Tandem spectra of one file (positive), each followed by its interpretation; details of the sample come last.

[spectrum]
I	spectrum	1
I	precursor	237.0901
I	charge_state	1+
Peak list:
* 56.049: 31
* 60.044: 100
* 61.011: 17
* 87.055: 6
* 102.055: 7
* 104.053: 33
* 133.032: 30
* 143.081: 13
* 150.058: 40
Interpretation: Tentatively Serylmethionine, CSCCC(NC(=O)C(N)CO)C(=O)O or a related isomer (C8H16N2O4S, [M+H]+). Class: Carboxylic acids and derivatives. Elutes at 523 s. Collision energy 50.
Candidates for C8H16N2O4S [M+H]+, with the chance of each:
  0.65 Serylmethionine, CSCCC(NC(=O)C(N)CO)C(=O)O
  0.35 not listed
Annotated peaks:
  56.049 C3H6N+
  60.044 C2H6NO+
  61.011 C2H5S+
  87.055 C3H7N2O+
  102.055 C4H8NO2+
  104.053 C4H10NS+
  133.032 C5H9O2S+
  143.081 C6H11N2O2+ (loss of C2H6O2S)
  150.058 C5H12NO2S+ (loss of C3H5NO2)

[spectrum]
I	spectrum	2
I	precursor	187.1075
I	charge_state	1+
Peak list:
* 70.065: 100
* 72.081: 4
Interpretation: Tentatively Alanyl-proline, CC(N)C(=O)N1CCCC1C(=O)O or a related isomer (C8H14N2O3, [M+H]+). Class: Carboxylic acids and derivatives. Elutes at 525 s. Collision energy 50.
Candidates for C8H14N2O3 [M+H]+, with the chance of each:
  0.63 Alanyl-proline, CC(N)C(=O)N1CCCC1C(=O)O
  0.37 not listed
Annotated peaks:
  70.065 C4H8N+
  72.081 C4H10N+

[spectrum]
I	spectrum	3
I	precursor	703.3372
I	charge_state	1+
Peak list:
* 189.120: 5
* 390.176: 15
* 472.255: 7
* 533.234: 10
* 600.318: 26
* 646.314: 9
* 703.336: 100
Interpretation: Ion C30H48N8NaO10+, likely [M+Na]+ of C30H48N8O10; structure open. Elutes at 519 s. Collision energy 50.

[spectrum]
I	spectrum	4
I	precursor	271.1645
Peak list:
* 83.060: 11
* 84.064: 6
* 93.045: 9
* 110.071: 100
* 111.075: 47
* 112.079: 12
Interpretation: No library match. Formula: undetermined. By mass alone: 110.071 C5H8N3+, 93.045 C5H5N2+, 83.060 C4H7N2+. Elutes at 524 s. Collision energy 50.

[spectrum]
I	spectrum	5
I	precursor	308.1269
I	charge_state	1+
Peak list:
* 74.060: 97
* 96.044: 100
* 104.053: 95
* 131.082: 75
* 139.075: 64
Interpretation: Tentatively Gly-Thr-Met, CSCCC(NC(=O)C(NC(=O)CN)C(C)O)C(=O)O or a related isomer (C11H21N3O5S, [M+H]+). A better scan would help confirm this. Elutes at 520 s. Collision energy 50.
Candidates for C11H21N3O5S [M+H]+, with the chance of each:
  0.58 Gly-Thr-Met, CSCCC(NC(=O)C(NC(=O)CN)C(C)O)C(=O)O
  0.05 Thr-Gly-Met, CSCCC(NC(=O)CNC(=O)C(N)C(C)O)C(=O)O
  0.37 not listed
Annotated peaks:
  74.060 C3H8NO+
  96.044 C5H6NO+
  104.053 C4H10NS+
  131.082 C5H11N2O2+
  139.075 C8H11O2+

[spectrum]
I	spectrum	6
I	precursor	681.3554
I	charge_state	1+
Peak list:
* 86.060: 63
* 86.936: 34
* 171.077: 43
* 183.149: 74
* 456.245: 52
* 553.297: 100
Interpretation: Ion C30H49N8O10+, likely [M+H]+ of C30H48N8O10; structure open. Another ion of the same compound would help confirm this. Elutes at 518 s. Collision energy 50.
Annotated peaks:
  86.060 C4H8NO+
  171.077 C7H11N2O3+
  183.149 C10H19N2O+
  456.245 C20H34N5O7+
  553.297 C25H41N6O8+

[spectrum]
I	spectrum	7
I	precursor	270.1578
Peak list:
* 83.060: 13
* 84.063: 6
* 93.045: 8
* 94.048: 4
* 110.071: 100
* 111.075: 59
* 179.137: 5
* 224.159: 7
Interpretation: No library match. Formula: undetermined. By mass alone: 110.071 C5H8N3+, 93.045 C5H5N2+, 83.060 C4H7N2+. The spectrum may be mixed. Elutes at 523 s. Collision energy 50.

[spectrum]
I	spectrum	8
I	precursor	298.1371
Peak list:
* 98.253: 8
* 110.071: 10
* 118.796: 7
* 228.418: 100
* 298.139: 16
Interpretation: Tentative composition C11H21N3NaO5+. A better scan would help confirm this. Some main peaks are unassigned, so the spectrum may be mixed. Elutes at 521 s. Collision energy 50.

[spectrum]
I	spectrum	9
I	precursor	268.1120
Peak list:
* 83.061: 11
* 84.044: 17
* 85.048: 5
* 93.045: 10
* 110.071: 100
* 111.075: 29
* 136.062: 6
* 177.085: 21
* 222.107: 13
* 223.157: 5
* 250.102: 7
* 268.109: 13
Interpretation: Tentatively O=C1CCC(C(=O)NC(Cc2cnc[nH]2)C(=O)O)N1 or a related isomer (C11H14N4O4, [M+H]+). Class: Carboxylic acids and derivatives. What was isolated is the M+1 isotope of that ion. Elutes at 519 s. Collision energy 50.

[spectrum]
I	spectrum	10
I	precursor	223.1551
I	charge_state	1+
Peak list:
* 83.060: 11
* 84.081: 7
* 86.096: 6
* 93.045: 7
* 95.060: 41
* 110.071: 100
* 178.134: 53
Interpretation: Tentatively 2-amino-N-cyclopentyl-3-(1H-imidazol-5-yl)propanamide, NC(Cc1cnc[nH]1)C(=O)NC1CCCC1 or a related isomer (C11H18N4O, [M+H]+). Class: Carboxylic acids and derivatives. Elutes at 525 s. Collision energy 50.
Candidates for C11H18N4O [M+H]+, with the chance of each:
  0.23 2-amino-N-cyclopentyl-3-(1H-imidazol-5-yl)propanamide, NC(Cc1cnc[nH]1)C(=O)NC1CCCC1
  0.11 2-(cyclopentylamino)-3-(1H-imidazol-5-yl)propanamide, NC(=O)C(Cc1cnc[nH]1)NC1CCCC1
  0.05 2-amino-3-(1H-imidazol-5-yl)-1-piperidin-1-ylpropan-1-one, NC(Cc1cnc[nH]1)C(=O)N1CCCCC1
  0.61 not listed
Annotated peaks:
  83.060 C4H7N2+
  84.081 C5H10N+
  86.096 C5H12N+
  93.045 C5H5N2+
  95.060 C5H7N2+
  110.071 C5H8N3+
  178.134 C10H16N3+ (loss of CH3NO)

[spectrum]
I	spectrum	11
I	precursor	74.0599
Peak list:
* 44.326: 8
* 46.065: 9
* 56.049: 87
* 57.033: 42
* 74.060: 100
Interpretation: Composition C3H8NO+; not identified further. May be an in-source fragment. Elutes at 524 s. Collision energy 50.
Annotated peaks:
  46.065 C2H8N+ (loss of CO)
  56.049 C3H6N+ (loss of H2O)
  57.033 C3H5O+ (loss of NH3)
  74.060 C3H8NO+ precursor

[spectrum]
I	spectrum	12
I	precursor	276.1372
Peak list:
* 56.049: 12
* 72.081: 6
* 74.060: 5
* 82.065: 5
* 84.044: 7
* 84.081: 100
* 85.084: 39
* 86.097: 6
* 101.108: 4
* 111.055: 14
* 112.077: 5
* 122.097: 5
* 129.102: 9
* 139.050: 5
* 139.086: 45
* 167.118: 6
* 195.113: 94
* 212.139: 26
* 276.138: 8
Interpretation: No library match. Tentative formulas, best first: C11H22N3O3S+ 0.48. By mass alone: 139.086 C7H11N2O+, 129.102 C6H13N2O+, 111.055 C5H7N2O+, 86.097 C5H12N+, 84.081 C5H10N+, 84.044 C4H6NO+, 74.060 C3H8NO+, 72.081 C4H10N+, 56.049 C3H6N+. Elutes at 526 s. Collision energy 50.

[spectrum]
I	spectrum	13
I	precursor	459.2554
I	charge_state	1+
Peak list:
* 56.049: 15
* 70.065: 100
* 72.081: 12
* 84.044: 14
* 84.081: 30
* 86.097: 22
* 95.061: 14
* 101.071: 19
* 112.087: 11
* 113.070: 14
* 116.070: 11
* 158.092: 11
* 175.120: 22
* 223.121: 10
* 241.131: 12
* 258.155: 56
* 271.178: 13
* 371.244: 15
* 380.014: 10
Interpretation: Tentative composition C19H35N6O7+. The call may need more than this one scan. Elutes at 525 s. Collision energy 50.
Annotated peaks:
  56.049 C3H6N+
  70.065 C4H8N+
  72.081 C4H10N+
  84.044 C4H6NO+
  84.081 C5H10N+
  86.097 C5H12N+
  95.061 C5H7N2+
  101.071 C4H9N2O+
  112.087 C5H10N3+
  113.070 C5H9N2O+
  116.070 C5H10NO2+
  158.092 C6H12N3O2+
  175.120 C6H15N4O2+
  223.121 C12H17NO3+•

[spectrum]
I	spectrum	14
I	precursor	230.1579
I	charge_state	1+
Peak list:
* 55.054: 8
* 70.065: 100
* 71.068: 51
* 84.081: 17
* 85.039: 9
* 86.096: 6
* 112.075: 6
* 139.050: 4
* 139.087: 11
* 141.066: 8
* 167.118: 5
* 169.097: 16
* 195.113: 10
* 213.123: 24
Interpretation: Composition C11H21N2O3+; not identified further. What was isolated is the M+1 isotope of that ion. The spectrum may be mixed. Elutes at 520 s. Collision energy 50.

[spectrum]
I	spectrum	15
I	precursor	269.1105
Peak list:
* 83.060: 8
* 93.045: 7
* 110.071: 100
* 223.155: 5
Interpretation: Composition C10H18N2NaO5+; not identified further. Another ion of the same compound would help confirm this. The spectrum may be mixed. Elutes at 523 s. Collision energy 50.

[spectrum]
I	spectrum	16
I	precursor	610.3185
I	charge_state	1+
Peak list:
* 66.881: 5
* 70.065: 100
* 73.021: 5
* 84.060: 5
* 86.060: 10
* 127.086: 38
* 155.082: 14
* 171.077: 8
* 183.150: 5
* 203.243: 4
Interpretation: Tentative composition C27H44N7O9+. Elutes at 519 s. Collision energy 50.
Annotated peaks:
  70.065 C4H8N+
  86.060 C4H8NO+
  127.086 C6H11N2O+
  155.082 C7H11N2O2+
  171.077 C7H11N2O3+

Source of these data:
Mass spectrometer: Thermo Orbitrap Exploris 240
Run type: pooled QC
Sample: material: Bacterial cells
Title: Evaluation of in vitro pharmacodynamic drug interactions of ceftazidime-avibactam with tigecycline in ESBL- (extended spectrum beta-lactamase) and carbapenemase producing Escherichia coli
